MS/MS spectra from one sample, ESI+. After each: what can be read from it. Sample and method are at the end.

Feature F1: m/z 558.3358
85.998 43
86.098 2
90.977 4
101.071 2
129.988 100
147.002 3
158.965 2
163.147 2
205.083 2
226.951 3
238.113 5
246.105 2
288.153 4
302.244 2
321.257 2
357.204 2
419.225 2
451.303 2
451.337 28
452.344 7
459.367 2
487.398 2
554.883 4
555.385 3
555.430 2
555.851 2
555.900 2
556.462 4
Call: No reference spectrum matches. Candidate ion formulas, none certain: C31H48N3O4S+ 0.09. RT = 12.0 min

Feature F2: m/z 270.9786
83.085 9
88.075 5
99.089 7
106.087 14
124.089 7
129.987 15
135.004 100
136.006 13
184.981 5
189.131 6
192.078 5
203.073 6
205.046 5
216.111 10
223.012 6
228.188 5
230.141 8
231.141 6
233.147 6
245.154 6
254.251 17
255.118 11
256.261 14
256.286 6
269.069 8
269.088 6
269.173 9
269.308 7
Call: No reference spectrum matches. No formula scored well. RT = 11.9 min

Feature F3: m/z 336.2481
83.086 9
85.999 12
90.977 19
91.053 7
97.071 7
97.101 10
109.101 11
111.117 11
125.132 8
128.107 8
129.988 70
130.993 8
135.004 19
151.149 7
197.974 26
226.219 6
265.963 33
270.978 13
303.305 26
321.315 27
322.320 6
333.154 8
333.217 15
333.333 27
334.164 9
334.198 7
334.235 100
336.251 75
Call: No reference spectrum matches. No formula scored well. By mass alone: 151.149 C11H19+, 125.132 C9H17+, 111.117 C8H15+, 109.101 C8H13+, 97.101 C7H13+, 83.086 C6H11+. RT = 11.9 min

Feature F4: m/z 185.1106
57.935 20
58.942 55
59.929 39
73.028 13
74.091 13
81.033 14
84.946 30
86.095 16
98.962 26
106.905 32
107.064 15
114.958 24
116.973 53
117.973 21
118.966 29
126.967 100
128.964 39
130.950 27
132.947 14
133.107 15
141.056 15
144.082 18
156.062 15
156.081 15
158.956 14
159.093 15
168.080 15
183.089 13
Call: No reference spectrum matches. No formula scored well. Losses from the precursor: C6H6 to 107.064. RT = 12.0 min

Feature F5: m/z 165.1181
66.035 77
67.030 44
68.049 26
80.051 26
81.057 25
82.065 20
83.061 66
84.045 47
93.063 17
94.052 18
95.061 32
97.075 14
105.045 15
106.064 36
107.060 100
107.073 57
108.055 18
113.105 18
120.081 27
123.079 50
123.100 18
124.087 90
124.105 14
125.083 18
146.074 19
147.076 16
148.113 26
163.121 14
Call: The ion at 83.061 would be the monomer if this is a proton-bound dimer. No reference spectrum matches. No formula scored well. RT = 11.9 min

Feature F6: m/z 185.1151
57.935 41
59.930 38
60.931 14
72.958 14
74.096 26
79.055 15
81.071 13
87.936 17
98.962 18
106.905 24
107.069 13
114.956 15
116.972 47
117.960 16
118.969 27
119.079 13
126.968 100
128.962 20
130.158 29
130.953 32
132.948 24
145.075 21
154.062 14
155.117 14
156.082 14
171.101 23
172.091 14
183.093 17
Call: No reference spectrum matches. No formula scored well. Losses from the precursor: C6H6 to 107.069. By mass alone: 74.096 C4H12N+. RT = 12.0 min

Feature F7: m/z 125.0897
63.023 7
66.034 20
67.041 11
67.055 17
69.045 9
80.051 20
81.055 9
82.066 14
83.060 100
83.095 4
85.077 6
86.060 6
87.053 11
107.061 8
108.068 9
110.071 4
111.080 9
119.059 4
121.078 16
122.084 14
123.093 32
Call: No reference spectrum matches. No formula scored well. RT = 12.0 min

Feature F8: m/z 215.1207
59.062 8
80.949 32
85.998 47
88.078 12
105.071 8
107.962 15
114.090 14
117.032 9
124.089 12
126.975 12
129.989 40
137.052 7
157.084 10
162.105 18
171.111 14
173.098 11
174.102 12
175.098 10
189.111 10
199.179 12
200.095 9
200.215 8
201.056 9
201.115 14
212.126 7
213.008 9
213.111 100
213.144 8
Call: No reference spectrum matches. No formula scored well. By mass alone: 105.071 C8H9+. RT = 12.1 min

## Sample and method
Organism or sample type: Penicillium camemberti
Acquired on: impact
Strain: SAM3
Medium: cheese curd agar
Treatment: monoculture (no partner)
Project: Fungi IKproject pooledbiologicalreplicates MS2
